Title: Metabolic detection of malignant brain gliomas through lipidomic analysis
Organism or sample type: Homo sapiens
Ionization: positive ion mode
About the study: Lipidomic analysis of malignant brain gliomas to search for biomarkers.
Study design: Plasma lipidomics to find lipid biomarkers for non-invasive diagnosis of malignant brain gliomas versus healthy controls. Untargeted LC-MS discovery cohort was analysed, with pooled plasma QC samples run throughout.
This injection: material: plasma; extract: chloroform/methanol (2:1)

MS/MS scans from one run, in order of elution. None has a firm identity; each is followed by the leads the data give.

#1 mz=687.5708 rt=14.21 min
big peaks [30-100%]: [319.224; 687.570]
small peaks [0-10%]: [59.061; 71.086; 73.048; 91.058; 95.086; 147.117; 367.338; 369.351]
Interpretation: Best ion formula, uncertain: C45H76NaO3+. Class: Steroids and steroid derivatives. This scan alone may not settle the call. Confidence 0.73.
Annotated peaks: 687.570 = precursor | 319.224 = C18H32NaO3+ | 147.117 = C11H15+ | 95.086 = C7H11+ | 71.086 = C5H11+

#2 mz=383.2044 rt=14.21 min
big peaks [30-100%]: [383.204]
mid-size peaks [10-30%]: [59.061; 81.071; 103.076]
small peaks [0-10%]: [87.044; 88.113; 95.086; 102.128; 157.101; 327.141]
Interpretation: Best ion formula, uncertain: C18H32NaO7+. Confidence 0.72.
Annotated peaks: 383.204 = precursor | 327.141 = C14H24NaO7+ (C4H8 lost) | 157.101 = C12H13+ | 103.076 = C5H11O2+ | 95.086 = C7H11+ | 87.044 = C4H7O2+ | 81.071 = C6H9+

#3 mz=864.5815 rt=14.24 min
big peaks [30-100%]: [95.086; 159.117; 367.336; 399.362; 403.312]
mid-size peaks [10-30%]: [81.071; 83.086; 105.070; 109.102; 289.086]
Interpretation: By mass alone: 159.117 C12H15+, 109.102 C8H13+, 105.070 C8H9+, 95.086 C7H11+, 83.086 C6H11+, 81.071 C6H9+. No confident formula. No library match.

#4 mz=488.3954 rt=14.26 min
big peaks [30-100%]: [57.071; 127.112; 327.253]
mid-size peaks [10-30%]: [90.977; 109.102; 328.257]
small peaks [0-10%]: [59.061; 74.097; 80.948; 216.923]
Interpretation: Best ion formula, uncertain: C27H54NO6+.
Annotated peaks: 327.253 = C19H35O4+ | 127.112 = C8H15O+ | 109.102 = C8H13+ | 57.071 = C4H9+

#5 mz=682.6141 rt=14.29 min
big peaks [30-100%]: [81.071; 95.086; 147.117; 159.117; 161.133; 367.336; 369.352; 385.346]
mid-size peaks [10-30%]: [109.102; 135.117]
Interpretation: Probably CE 18:2;O, C45H76O3, as [M+NH4]+. Confidence 0.82.
Annotated peaks: 385.346 = C27H45O+ | 369.352 = C27H45+ | 367.336 = C27H43+ | 161.133 = C12H17+ | 159.117 = C12H15+ | 147.117 = C11H15+ | 135.117 = C10H15+ | 109.102 = C8H13+ | 95.086 = C7H11+ | 81.071 = C6H9+

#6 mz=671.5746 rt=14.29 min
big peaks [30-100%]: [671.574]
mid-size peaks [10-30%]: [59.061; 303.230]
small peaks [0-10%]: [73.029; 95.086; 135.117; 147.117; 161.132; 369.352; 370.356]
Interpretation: Probably CE 18:2, C45H76O2, as [M+Na]+. This scan alone may not settle the call. Confidence 0.83.
Annotated peaks: 671.574 = precursor | 303.230 = C18H32NaO2+ | 161.132 = C12H17+ | 147.117 = C11H15+ | 135.117 = C10H15+ | 95.086 = C7H11+ | 73.029 = C3H5O2+

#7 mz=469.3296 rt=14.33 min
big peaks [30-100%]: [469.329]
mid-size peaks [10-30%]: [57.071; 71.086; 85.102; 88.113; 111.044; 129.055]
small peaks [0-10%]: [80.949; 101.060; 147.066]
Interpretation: Best ion formula, uncertain: C28H46NaO4+. This ion alone may not settle the call. Confidence 0.75.
Annotated peaks: 469.329 = precursor | 147.066 = C6H11O4+ | 129.055 = C6H9O3+ | 111.044 = C6H7O2+ | 101.060 = C5H9O2+ | 85.102 = C6H13+ | 71.086 = C5H11+ | 57.071 = C4H9+

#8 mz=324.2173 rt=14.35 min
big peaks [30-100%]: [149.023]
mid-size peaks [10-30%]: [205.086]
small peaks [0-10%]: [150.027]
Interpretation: Tentatively 2-O-(3-methylbutyl) 1-O-pentyl benzene-1,2-dicarboxylate, CCCCCOC(=O)c1ccccc1C(=O)OCCC(C)C or a related isomer (C18H26O4, [M+NH4]+). Class: Benzene and substituted derivatives. Confidence 0.51.
Annotated peaks: 149.023 = C8H5O3+

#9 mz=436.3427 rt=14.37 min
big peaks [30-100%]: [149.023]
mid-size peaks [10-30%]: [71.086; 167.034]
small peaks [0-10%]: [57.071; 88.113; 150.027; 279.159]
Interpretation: C26H46NO4+; most likely C26H42O4 as [M+NH4]+. No structure assigned. Class: Benzene and substituted derivatives. Confidence 0.92.
Chance of each structure for C26H42O4 [M+NH4]+: Dinonyl phthalate, CCCCCCCCCOC(=O)c1ccccc1C(=O)OCCCCCCCCC 0.11 | Octyl decyl phthalate, CCCCCCCCCCOC(=O)c1ccccc1C(=O)OCCCCCCCC 0.05 | 1-O-heptyl 2-O-undecyl benzene-1,2-dicarboxylate, CCCCCCCCCCCOC(=O)c1ccccc1C(=O)OCCCCCCC 0.04 | bis(2-ethylheptyl) benzene-1,2-dicarboxylate, CCCCCC(CC)COC(=O)c1ccccc1C(=O)OCC(CC)CCCCC 0.03 | other 0.77
Annotated peaks: 279.159 = C16H23O4+ | 167.034 = C8H7O4+ | 149.023 = C8H5O3+ | 71.086 = C5H11+ | 57.071 = C4H9+

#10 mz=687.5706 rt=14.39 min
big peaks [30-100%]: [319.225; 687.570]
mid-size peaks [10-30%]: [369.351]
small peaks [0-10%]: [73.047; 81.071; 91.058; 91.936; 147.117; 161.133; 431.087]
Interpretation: Probably CE 18:2;O, C45H76O3, as [M+Na]+. Confidence 0.83.
Annotated peaks: 687.570 = precursor | 319.225 = C18H32NaO3+ | 161.133 = C12H17+ | 147.117 = C11H15+ | 81.071 = C6H9+

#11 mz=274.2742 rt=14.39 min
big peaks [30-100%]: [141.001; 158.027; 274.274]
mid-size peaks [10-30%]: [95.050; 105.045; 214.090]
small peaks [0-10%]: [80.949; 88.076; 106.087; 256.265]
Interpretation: Composition C16H36NO2+; not identified further.

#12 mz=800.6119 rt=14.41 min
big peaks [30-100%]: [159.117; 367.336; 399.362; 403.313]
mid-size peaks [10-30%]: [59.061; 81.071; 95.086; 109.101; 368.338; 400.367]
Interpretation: By mass alone: 109.101 C8H13+, 95.086 C7H11+, 81.071 C6H9+, 59.061 C2H7N2+. No confident formula. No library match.

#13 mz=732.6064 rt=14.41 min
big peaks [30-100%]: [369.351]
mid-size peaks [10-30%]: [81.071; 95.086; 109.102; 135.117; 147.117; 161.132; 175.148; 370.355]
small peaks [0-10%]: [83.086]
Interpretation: Best ion formula, uncertain: C47H83KNO2+. This ion alone may not settle the call. Confidence 0.59.
Annotated peaks: 369.351 = C27H45+ | 175.148 = C13H19+ | 161.132 = C12H17+ | 147.117 = C11H15+ | 135.117 = C10H15+ | 109.102 = C8H13+ | 95.086 = C7H11+ | 83.086 = C6H11+ | 81.071 = C6H9+

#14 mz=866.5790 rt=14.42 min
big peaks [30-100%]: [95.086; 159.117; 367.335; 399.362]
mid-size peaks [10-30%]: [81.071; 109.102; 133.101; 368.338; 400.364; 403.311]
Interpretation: By mass alone: 109.102 C8H13+, 95.086 C7H11+, 81.071 C6H9+. No confident formula. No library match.

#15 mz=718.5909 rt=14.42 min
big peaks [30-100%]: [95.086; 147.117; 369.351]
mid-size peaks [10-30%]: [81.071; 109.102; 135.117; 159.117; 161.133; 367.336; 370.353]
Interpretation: By mass alone: 161.133 C12H17+, 147.117 C11H15+, 109.102 C8H13+, 95.086 C7H11+, 81.071 C6H9+. No confident formula. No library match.

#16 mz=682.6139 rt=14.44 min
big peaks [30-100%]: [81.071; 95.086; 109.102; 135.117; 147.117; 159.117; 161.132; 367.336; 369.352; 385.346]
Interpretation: Best ion formula, uncertain: C45H80NO3+. Confidence 0.56.
Annotated peaks: 385.346 = C27H45O+ | 369.352 = C27H45+ | 367.336 = C27H43+ | 161.132 = C12H17+ | 159.117 = C12H15+ | 147.117 = C11H15+ | 135.117 = C10H15+ | 109.102 = C8H13+ | 95.086 = C7H11+ | 81.071 = C6H9+

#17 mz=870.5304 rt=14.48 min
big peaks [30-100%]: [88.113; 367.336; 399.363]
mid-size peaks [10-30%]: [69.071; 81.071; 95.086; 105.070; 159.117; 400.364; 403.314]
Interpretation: By mass alone: 105.070 C8H9+, 95.086 C7H11+, 88.113 C5H14N+, 81.071 C6H9+, 69.071 C5H9+. No confident formula. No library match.

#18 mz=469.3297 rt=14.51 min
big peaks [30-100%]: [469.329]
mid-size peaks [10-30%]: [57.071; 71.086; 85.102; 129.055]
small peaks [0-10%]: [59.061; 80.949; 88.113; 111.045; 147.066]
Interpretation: Best ion formula, uncertain: C28H46NaO4+. This ion alone may not settle the call. Confidence 0.50.
Annotated peaks: 469.329 = precursor | 147.066 = C6H11O4+ | 129.055 = C6H9O3+ | 111.045 = C6H7O2+ | 85.102 = C6H13+ | 71.086 = C5H11+ | 57.071 = C4H9+

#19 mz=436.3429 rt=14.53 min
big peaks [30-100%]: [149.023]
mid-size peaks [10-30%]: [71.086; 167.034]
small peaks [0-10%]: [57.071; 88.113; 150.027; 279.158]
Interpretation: C26H46NO4+; most likely C26H42O4 as [M+NH4]+. No structure assigned. Class: Benzene and substituted derivatives. Confidence 0.92.
Chance of each structure for C26H42O4 [M+NH4]+: Dinonyl phthalate, CCCCCCCCCOC(=O)c1ccccc1C(=O)OCCCCCCCCC 0.11 | Octyl decyl phthalate, CCCCCCCCCCOC(=O)c1ccccc1C(=O)OCCCCCCCC 0.05 | 1-O-heptyl 2-O-undecyl benzene-1,2-dicarboxylate, CCCCCCCCCCCOC(=O)c1ccccc1C(=O)OCCCCCCC 0.04 | bis(2-ethylheptyl) benzene-1,2-dicarboxylate, CCCCCC(CC)COC(=O)c1ccccc1C(=O)OCC(CC)CCCCC 0.03 | other 0.77
Annotated peaks: 279.158 = C16H23O4+ | 167.034 = C8H7O4+ | 149.023 = C8H5O3+ | 71.086 = C5H11+ | 57.071 = C4H9+

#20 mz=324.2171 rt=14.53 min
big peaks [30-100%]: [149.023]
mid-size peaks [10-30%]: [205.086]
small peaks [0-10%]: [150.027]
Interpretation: Tentatively 2-O-(3-methylbutyl) 1-O-pentyl benzene-1,2-dicarboxylate, CCCCCOC(=O)c1ccccc1C(=O)OCCC(C)C or a related isomer (C18H26O4, [M+NH4]+). Class: Benzene and substituted derivatives. Confidence 0.51.
Annotated peaks: 149.023 = C8H5O3+

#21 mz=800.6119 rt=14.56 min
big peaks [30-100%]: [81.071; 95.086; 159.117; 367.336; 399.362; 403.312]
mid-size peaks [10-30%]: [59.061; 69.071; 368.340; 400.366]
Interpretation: By mass alone: 95.086 C7H11+, 81.071 C6H9+, 69.071 C5H9+, 59.061 C2H7N2+. No confident formula. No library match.

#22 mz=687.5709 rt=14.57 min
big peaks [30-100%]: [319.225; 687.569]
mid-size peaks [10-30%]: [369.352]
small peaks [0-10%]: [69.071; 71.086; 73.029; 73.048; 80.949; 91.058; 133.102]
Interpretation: Probably CE 18:2;O, C45H76O3, as [M+Na]+. Confidence 0.71.
Annotated peaks: 687.569 = precursor | 319.225 = C18H32NaO3+ | 133.102 = C10H13+ | 73.029 = C3H5O2+ | 71.086 = C5H11+ | 69.071 = C5H9+

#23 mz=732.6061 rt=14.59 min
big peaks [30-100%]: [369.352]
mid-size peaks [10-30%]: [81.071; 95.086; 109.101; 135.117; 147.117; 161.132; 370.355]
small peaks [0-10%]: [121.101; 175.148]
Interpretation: By mass alone: 135.117 C10H15+, 121.101 C9H13+, 109.101 C8H13+, 95.086 C7H11+, 81.071 C6H9+. No confident formula. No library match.

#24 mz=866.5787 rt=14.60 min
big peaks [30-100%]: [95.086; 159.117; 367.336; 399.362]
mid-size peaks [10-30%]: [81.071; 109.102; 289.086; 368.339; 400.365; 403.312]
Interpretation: By mass alone: 109.102 C8H13+, 95.086 C7H11+, 81.071 C6H9+. No confident formula. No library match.

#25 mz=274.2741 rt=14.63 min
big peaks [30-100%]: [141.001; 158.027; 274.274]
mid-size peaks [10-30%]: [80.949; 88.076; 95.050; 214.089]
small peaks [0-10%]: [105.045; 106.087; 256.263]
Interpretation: Composition C16H36NO2+; not identified further.

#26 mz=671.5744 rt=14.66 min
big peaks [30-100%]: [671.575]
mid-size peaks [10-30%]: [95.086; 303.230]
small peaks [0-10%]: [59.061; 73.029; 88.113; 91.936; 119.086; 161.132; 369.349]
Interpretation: C45H76NaO2+; most likely C45H76O2 as [M+Na]+. No structure assigned. Class: Steroids and steroid derivatives. This scan alone may not settle the call. Confidence 0.85.
Annotated peaks: 671.575 = precursor | 303.230 = C18H32NaO2+ | 161.132 = C12H17+ | 119.086 = C9H11+ | 95.086 = C7H11+ | 73.029 = C3H5O2+

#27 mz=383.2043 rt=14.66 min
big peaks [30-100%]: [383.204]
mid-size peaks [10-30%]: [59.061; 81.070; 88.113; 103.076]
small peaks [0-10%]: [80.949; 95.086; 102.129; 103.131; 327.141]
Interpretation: [M+Na]+ of C18H32O7; best candidate, uncertain: Tributyl citrate, CCCCOC(=O)CC(O)(CC(=O)OCCCC)C(=O)OCCCC. Confidence 0.69.
Chance of each structure for C18H32O7 [M+Na]+: Tributyl citrate, CCCCOC(=O)CC(O)(CC(=O)OCCCC)C(=O)OCCCC 0.69 | other 0.31
Annotated peaks: 383.204 = precursor | 327.141 = C14H24NaO7+ (C4H8 lost) | 103.076 = C5H11O2+ | 95.086 = C7H11+ | 81.070 = C6H9+

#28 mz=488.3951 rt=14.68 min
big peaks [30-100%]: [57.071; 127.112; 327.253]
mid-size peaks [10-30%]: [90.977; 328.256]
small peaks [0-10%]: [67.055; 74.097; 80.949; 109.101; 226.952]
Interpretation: Best ion formula, uncertain: C27H54NO6+.
Annotated peaks: 327.253 = C19H35O4+ | 127.112 = C8H15O+ | 109.101 = C8H13+ | 67.055 = C5H7+ | 57.071 = C4H9+

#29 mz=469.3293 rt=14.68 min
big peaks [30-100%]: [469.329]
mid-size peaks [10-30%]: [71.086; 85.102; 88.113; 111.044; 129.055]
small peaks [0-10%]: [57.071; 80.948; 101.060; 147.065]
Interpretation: Best ion formula, uncertain: C28H46NaO4+. This ion alone may not settle the call. Confidence 0.80.
Annotated peaks: 469.329 = precursor | 147.065 = C6H11O4+ | 129.055 = C6H9O3+ | 111.044 = C6H7O2+ | 101.060 = C5H9O2+ | 85.102 = C6H13+ | 71.086 = C5H11+ | 57.071 = C4H9+

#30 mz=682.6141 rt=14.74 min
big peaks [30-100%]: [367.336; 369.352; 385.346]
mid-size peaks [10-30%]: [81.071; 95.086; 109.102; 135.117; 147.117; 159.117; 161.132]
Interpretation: C45H80NO3+; most likely C45H76O3 as [M+NH4]+. No structure assigned. Class: Steroids and steroid derivatives. Confidence 0.90.
Annotated peaks: 385.346 = C27H45O+ | 369.352 = C27H45+ | 367.336 = C27H43+ | 161.132 = C12H17+ | 159.117 = C12H15+ | 147.117 = C11H15+ | 135.117 = C10H15+ | 109.102 = C8H13+ | 95.086 = C7H11+ | 81.071 = C6H9+

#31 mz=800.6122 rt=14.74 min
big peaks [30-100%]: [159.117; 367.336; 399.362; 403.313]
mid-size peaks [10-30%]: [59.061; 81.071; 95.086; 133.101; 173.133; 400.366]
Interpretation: By mass alone: 173.133 C13H17+, 133.101 C10H13+, 95.086 C7H11+, 81.071 C6H9+, 59.061 C2H7N2+. No confident formula. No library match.

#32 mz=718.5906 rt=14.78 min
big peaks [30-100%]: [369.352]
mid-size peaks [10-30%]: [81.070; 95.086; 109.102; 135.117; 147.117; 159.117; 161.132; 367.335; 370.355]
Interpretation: By mass alone: 147.117 C11H15+, 135.117 C10H15+, 109.102 C8H13+, 95.086 C7H11+, 81.070 C6H9+. No confident formula. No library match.

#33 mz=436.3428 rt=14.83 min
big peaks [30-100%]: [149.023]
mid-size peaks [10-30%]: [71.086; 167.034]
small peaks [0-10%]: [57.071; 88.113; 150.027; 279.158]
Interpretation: C26H46NO4+; most likely C26H42O4 as [M+NH4]+. No structure assigned. Class: Benzene and substituted derivatives. Confidence 0.92.
Chance of each structure for C26H42O4 [M+NH4]+: Dinonyl phthalate, CCCCCCCCCOC(=O)c1ccccc1C(=O)OCCCCCCCCC 0.11 | Octyl decyl phthalate, CCCCCCCCCCOC(=O)c1ccccc1C(=O)OCCCCCCCC 0.05 | 1-O-heptyl 2-O-undecyl benzene-1,2-dicarboxylate, CCCCCCCCCCCOC(=O)c1ccccc1C(=O)OCCCCCCC 0.04 | bis(2-ethylheptyl) benzene-1,2-dicarboxylate, CCCCCC(CC)COC(=O)c1ccccc1C(=O)OCC(CC)CCCCC 0.03 | other 0.77
Annotated peaks: 279.158 = C16H23O4+ | 167.034 = C8H7O4+ | 149.023 = C8H5O3+ | 71.086 = C5H11+ | 57.071 = C4H9+

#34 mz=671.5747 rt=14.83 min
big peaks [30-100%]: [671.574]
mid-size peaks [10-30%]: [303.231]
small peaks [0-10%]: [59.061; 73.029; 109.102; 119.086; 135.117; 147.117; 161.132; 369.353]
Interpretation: Tentatively the lipid CE 18:2 (C45H76O2, [M+Na]+). Confidence 0.53.
Annotated peaks: 671.574 = precursor | 161.132 = C12H17+ | 147.117 = C11H15+ | 135.117 = C10H15+ | 119.086 = C9H11+ | 109.102 = C8H13+ | 73.029 = C3H5O2+
